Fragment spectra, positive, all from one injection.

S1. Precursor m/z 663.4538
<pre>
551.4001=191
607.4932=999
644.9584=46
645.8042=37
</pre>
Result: The ion is C42H64O4P+. This scan alone may not settle the call. Much of the strong signal is not assigned to this ion. Elutes at 74.7 min.

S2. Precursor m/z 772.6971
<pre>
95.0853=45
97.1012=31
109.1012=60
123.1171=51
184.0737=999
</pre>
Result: Small ions: 123.1171 C9H15+, 109.1012 C8H13+. Formula: undetermined. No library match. Elutes at 73.8 min.

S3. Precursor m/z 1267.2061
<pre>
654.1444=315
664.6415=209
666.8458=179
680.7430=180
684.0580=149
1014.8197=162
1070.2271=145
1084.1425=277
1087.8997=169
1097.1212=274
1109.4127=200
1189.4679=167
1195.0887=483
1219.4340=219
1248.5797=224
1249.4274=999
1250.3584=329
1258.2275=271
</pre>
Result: Best ion formula, uncertain: C86H156NO4+. Another ion of the same compound would help confirm this. Much of the strong signal is not assigned to this ion. Elutes at 73.6 min.

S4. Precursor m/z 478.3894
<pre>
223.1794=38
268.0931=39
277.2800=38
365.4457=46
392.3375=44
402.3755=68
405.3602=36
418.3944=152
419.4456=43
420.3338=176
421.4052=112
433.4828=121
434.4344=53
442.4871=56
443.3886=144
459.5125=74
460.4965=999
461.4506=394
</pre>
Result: Best ion formula, uncertain: C29H52NO4+. This scan alone may not settle the call. Much of the strong signal is not assigned to this ion. Elutes at 74.6 min.

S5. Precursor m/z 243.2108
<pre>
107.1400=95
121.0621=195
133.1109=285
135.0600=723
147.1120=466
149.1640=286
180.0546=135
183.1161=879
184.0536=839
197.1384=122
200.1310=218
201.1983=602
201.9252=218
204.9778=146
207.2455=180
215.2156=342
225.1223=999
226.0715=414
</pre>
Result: The ion is C18H27+. This scan alone may not settle the call. Much of the strong signal is not assigned to this ion. Elutes at 73.7 min.

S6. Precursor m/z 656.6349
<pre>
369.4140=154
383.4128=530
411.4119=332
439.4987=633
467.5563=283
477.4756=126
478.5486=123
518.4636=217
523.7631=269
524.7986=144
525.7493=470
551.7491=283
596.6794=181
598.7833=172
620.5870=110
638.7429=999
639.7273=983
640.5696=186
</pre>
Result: Reads as inorganic or metal-containing ion. (p = 0.65). Elutes at 74.0 min.

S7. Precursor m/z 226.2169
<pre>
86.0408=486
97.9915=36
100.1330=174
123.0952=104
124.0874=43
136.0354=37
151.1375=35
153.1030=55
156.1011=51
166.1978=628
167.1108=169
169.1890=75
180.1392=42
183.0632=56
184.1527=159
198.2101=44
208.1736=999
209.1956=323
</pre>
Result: Best ion formula, uncertain: C14H28NO+. This scan alone may not settle the call. Much of the strong signal is not assigned to this ion. Elutes at 73.8 min.

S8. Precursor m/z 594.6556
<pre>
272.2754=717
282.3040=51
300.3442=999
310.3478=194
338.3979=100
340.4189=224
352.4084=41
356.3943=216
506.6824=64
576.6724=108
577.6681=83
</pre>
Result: The ion is C40H84NO+. This scan alone may not settle the call. Much of the strong signal is not assigned to this ion. Elutes at 73.6 min.

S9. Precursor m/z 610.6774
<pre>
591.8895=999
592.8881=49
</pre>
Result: Reads as inorganic or metal-containing ion. (p = 0.80). Elutes at 73.7 min.

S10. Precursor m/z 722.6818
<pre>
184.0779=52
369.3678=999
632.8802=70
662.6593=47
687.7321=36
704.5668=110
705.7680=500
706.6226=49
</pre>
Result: Best ion formula, uncertain: C49H88NO2+. This scan alone may not settle the call. Much of the strong signal is not assigned to this ion. Elutes at 74.4 min.

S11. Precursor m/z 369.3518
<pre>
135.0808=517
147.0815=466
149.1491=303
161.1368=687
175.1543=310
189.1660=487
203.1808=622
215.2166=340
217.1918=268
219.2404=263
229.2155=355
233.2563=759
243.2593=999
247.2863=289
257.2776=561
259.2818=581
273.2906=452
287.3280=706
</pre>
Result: Best ion formula, uncertain: C27H45+. This scan alone may not settle the call. Much of the strong signal is not assigned to this ion. Elutes at 73.7 min.

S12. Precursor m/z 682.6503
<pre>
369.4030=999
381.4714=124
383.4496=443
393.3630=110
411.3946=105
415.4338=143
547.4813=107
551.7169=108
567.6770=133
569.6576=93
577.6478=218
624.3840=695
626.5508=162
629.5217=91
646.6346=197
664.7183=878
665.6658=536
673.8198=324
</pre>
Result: Best ion formula, uncertain: C46H84NO2+. This scan alone may not settle the call. Elutes at 73.9 min.

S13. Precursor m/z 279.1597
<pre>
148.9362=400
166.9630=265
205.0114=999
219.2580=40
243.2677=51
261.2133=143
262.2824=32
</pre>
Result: The ion is C16H23O4+. This scan alone may not settle the call. Much of the strong signal is not assigned to this ion. Elutes at 74.4 min.

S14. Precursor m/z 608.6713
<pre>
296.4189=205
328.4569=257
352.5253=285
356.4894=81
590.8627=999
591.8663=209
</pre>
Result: Reads as inorganic or metal-containing ion. This scan alone may not settle the call. (p = 0.78). Elutes at 74.1 min.

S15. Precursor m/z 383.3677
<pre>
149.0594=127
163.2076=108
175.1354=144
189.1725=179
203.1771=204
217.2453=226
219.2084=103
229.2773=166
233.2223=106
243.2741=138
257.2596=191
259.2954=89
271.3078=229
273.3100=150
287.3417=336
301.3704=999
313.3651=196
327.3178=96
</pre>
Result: The ion is C28H47+. This scan alone may not settle the call. Much of the strong signal is not assigned to this ion. Elutes at 73.9 min.

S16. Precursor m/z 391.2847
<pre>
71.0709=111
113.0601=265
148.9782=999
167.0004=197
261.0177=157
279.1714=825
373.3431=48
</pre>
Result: Best ion formula, uncertain: C24H39O4+. This scan alone may not settle the call. Much of the strong signal is not assigned to this ion. Elutes at 74.2 min.

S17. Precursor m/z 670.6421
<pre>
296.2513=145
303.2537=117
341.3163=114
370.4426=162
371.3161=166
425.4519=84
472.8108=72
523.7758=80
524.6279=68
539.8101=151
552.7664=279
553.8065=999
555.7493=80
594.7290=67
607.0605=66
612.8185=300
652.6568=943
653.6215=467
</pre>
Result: Reads as inorganic or metal-containing ion. (p = 0.65). Elutes at 73.5 min.

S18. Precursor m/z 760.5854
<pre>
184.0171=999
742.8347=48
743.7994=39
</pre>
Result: Best ion formula, uncertain: C42H83NO8P+. This scan alone may not settle the call. Elutes at 73.7 min.

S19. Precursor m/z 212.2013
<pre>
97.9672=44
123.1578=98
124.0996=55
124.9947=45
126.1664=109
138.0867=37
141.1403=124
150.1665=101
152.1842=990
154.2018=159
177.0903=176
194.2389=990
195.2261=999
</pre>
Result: Best ion formula, uncertain: C13H26NO+. Much of the strong signal is not assigned to this ion. Elutes at 74.8 min.

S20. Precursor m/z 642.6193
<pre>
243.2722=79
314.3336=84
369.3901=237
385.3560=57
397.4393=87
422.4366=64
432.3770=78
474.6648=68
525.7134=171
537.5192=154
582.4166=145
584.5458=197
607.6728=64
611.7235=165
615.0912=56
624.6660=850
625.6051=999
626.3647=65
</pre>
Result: Best ion formula, uncertain: C43H80NO2+. Elutes at 73.5 min.

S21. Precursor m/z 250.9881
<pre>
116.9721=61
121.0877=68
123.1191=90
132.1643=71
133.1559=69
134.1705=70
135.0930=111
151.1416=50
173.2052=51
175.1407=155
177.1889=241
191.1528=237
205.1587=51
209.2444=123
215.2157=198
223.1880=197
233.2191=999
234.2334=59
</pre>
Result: Reads as inorganic or metal-containing ion. This scan alone may not settle the call. (p = 0.78). Elutes at 75.0 min.

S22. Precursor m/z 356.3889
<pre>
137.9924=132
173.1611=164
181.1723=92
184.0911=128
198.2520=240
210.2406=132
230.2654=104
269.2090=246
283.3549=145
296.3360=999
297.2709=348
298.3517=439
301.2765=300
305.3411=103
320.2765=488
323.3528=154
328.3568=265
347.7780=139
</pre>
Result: Best ion formula, uncertain: C23H50NO+. Much of the strong signal is not assigned to this ion. Elutes at 74.9 min.

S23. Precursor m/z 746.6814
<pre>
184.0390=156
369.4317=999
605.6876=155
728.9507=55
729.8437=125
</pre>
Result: Best ion formula, uncertain: C51H88NO2+. This scan alone may not settle the call. Much of the strong signal is not assigned to this ion. Elutes at 73.8 min.

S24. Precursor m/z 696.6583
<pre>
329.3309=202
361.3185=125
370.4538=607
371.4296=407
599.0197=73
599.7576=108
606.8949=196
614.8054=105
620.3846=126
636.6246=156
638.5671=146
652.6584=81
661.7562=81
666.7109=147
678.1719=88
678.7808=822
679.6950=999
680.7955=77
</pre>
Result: Reads as inorganic or metal-containing ion. (p = 0.65). Elutes at 73.6 min.

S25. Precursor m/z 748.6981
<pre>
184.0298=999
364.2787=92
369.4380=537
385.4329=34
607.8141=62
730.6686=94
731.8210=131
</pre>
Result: Best ion formula, uncertain: C51H90NO2+. This scan alone may not settle the call. Elutes at 74.5 min.

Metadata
Organism or sample type: Homo sapiens
MS platform: LTQ Orbitrap Velos
Preparation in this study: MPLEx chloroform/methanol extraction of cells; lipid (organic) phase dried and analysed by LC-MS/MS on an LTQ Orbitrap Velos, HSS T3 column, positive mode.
Sample: time: 24 h; treatment: mock infection (no virus); material: primary lung fibroblasts; method: lipidomics LC-MS/MS, positive mode, HSS T3, LTQ Orbitrap Velos
Title: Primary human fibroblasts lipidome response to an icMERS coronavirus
